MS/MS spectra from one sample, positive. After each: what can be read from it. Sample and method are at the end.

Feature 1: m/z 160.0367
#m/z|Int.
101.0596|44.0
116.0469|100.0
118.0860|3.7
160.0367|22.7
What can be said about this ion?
Neutral losses: CO2 to 116.0469. Ion formula probably C7H7NNaO2+. This ion alone may not settle the call. (p = 0.84). RT = 19 s

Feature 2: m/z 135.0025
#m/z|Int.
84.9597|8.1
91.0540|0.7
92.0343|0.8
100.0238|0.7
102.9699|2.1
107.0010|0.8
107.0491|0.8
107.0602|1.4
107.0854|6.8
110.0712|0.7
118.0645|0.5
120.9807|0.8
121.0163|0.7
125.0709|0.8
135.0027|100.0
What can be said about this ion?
Unknown. RT = 20 s

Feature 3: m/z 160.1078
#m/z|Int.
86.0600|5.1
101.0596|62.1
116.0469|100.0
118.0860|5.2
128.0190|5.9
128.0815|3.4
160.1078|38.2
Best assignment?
Fragments: 118.0860 C5H12NO2+, 101.0596 C5H9O2+, 86.0600 C4H8NO+. Likely formula C6H13N3O2 ([M+H]+, ion C6H14N3O2+). RT = 20 s

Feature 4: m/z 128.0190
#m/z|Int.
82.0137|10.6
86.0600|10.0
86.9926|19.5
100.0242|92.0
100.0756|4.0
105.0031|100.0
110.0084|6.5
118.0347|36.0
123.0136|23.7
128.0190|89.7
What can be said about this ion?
Probably not a sample metabolite as such: magnesium adduct ion, MgC3H6NO3+. (p = 0.67). RT = 21 s

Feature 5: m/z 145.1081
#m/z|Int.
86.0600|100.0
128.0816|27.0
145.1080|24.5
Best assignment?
Neutral losses: NH3 to 128.0816. Peaks explained: 128.0816 C5H10N3O+, 86.0600 C4H8NO+. [M+H]+ of C5H12N4O, probably 4-guanidinobutanamide, NC(=O)CCCN=C(N)N. Likely class: Carboxylic acids and derivatives. (p = 0.86). RT = 21 s.
Chance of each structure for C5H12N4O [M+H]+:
4-guanidinobutanamide, NC(=O)CCCN=C(N)N (0.86)
4-(hydrazinylmethylideneamino)butanamide, NN=CNCCCC(N)=O (0.04)
something else (0.10)

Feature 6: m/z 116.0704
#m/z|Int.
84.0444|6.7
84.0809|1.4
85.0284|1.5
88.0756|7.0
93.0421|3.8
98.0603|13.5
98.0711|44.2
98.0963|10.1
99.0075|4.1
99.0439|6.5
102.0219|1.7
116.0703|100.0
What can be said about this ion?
Neutral losses: NH3 to 99.0439, H2O to 98.0603, CO to 88.0756, CH4O to 84.0444. Fragments: 98.0603 C5H8NO+, 88.0756 C4H10NO+. The ion is C5H10NO2+. RT = 22 s

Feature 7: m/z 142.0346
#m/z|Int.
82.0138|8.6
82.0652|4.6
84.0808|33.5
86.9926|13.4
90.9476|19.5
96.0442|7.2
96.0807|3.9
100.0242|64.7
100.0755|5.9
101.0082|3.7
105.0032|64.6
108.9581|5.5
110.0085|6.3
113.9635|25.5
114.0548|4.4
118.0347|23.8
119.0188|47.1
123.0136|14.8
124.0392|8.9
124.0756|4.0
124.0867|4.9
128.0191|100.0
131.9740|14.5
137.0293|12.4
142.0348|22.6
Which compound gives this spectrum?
Probably not a sample metabolite as such: magnesium adduct ion, MgC4H8NO3+. (p = 0.68). RT = 22 s

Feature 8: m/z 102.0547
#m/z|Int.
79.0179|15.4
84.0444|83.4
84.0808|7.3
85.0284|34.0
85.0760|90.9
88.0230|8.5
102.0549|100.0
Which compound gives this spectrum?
Neutral losses: NH3 to 85.0284, H2O to 84.0444. Fragment formulas: 85.0284 C4H5O2+, 84.0444 C4H6NO+. Likely formula C4H7NO2 ([M+H]+, ion C4H8NO2+). (p = 0.92). RT = 23 s.
Chance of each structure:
4-aminobut-2-enoic acid, NCC=CC(=O)O as [M+H]+ (0.08)
.gamma.-Amino-.beta.-hydroxybutyric acid, NCC(O)CC(=O)O as [M+H-H2O]+ (0.06)
2-aminocyclopropane-1-carboxylic acid, NC1CC1C(=O)O as [M+H]+ (0.04)
something else (0.82)

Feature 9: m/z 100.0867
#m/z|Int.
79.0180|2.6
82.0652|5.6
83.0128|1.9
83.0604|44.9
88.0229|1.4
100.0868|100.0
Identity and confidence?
Neutral losses: NH3 to 83.0604. Likely formula C4H9N3 ([M+H]+, ion C4H10N3+). A better scan would help confirm this. (p = 0.74). RT = 23 s

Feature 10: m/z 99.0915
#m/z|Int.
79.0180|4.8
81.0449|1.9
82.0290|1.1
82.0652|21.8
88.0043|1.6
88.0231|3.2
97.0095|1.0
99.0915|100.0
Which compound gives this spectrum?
Neutral losses: NH3 to 82.0652. Likely formula C5H10N2 ([M+H]+, ion C5H11N2+). (p = 0.85). RT = 23 s.
Chance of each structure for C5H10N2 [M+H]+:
5-aminopentanenitrile, N#CCCCCN (0.08)
3-methylbut-2-enimidamide, CC(C)=CC(=N)N (0.04)
something else (0.88)

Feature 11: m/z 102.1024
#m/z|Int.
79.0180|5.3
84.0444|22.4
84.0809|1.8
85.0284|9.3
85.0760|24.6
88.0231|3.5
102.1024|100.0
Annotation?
Neutral losses: NH3 to 85.0760. Likely formula C4H11N3 ([M+H]+, ion C4H12N3+). RT = 25 s

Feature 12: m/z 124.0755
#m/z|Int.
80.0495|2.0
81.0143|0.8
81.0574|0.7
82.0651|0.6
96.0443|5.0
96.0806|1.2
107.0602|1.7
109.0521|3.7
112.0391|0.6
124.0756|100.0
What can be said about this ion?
Neutral losses: CO to 96.0806, C2H4 to 96.0443, C2H2O to 82.0651. Fragments: 96.0443 C5H6NO+, 80.0495 C5H6N+. Likely formula C7H9NO ([M+H]+, ion C7H10NO+). (p = 0.86). RT = 26 s

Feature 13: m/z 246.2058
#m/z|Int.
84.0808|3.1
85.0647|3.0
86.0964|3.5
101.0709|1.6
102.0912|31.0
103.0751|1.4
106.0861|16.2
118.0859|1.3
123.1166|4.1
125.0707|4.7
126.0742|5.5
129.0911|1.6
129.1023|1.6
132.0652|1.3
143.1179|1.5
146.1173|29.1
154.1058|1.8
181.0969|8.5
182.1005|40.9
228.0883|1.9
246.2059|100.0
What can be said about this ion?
Peaks explained: 146.1173 C7H16NO2+, 123.1166 C9H15+, 106.0861 C4H12NO2+, 102.0912 C5H12NO+, 86.0964 C5H12N+, 84.0808 C5H10N+. The ion is C13H28NO3+. (p = 0.98). RT = 27 s.
Chance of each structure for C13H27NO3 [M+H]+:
CC1(C)CC(O)CC(C)(C)N1CCOCCO (in silico) (0.20)
CC1(C)CC(OCCO)CC(C)(C)N1CCO (0.07)
something else (0.73)

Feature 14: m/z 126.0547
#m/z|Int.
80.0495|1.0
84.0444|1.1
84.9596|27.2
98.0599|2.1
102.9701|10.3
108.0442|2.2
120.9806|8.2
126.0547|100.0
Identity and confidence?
Fragments: 108.0442 C6H6NO+, 98.0599 C5H8NO+, 84.0444 C4H6NO+. The ion is C6H8NO2+. RT = 27 s

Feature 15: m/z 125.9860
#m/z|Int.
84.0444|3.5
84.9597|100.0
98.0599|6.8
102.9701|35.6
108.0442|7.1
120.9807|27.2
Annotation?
Probably not a sample metabolite as such: calcium adduct ion, CaC3H4NO2+. (p = 0.65). RT = 28 s

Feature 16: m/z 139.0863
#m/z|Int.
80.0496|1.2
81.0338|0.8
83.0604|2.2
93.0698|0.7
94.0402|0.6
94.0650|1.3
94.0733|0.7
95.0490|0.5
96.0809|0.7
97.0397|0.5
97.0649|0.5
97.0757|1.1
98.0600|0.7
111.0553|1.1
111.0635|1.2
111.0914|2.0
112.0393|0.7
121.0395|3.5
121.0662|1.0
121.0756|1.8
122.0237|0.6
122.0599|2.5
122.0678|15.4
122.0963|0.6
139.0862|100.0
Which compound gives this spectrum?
Neutral losses: NH3 to 122.0599, H2O to 121.0756, CO to 111.0914. Fragment formulas: 122.0599 C7H8NO+, 111.0914 C6H11N2+, 83.0604 C4H7N2+. Likely formula C7H10N2O ([M+H]+, ion C7H11N2O+). RT = 28 s

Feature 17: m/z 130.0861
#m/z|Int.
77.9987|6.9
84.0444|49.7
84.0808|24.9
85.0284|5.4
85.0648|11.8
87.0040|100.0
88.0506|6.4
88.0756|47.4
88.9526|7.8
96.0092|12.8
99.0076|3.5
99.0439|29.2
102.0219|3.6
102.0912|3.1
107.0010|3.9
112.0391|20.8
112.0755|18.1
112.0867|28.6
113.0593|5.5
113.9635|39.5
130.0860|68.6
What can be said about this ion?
Neutral losses: CH5N to 99.0439, C2H2O to 88.0756, CH2O2 to 84.0808, C2H6O to 84.0444. Peaks explained: 99.0439 C5H7O2+, 88.0756 C4H10NO+, 84.0444 C4H6NO+. Likely formula C6H11NO2 ([M+H]+, ion C6H12NO2+). RT = 29 s

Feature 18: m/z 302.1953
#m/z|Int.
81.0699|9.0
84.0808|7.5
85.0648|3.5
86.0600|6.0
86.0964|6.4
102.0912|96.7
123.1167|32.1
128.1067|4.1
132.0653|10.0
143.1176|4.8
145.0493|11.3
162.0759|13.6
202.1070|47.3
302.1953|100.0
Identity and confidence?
Fragments: 202.1070 C9H16NO4+, 162.0759 C6H12NO4+, 123.1167 C9H15+, 102.0912 C5H12NO+. Tentatively CC1(C)CC(OC(=O)CCC(=O)O)CC(C)(C)N1CCO (C15H27NO5, [M+H]+). (p = 0.54). RT = 32 s.
Chance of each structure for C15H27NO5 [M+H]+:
CC1(C)CC(OC(=O)CCC(=O)O)CC(C)(C)N1CCO (0.54)
CC1(C)CC(O)CC(C)(C)N1CCOC(=O)CCC(=O)O (0.07)
CCON1C(C)(C)CC(OC(=O)CCC(=O)O)CC1(C)C (0.03)
something else (0.36)

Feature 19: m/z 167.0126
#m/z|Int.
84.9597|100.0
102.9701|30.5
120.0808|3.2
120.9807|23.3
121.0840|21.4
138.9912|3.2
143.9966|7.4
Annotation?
Likely inorganic or metal-containing ion. (p = 0.80). RT = 34 s

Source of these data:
Species: Homo sapiens
Mass spectrometer: Q Exactive
Preparation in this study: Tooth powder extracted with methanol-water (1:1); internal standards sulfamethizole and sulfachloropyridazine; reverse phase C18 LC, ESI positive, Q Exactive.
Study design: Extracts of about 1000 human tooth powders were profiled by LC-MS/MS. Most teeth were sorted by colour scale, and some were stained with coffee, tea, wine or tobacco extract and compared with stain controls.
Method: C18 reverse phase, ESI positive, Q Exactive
Clinical group: no disease reported
Material: tooth powder
Extract: methanol-water (1:1)
Study: phase2 1000 teeth
Tags: Teeth, Stains
Repository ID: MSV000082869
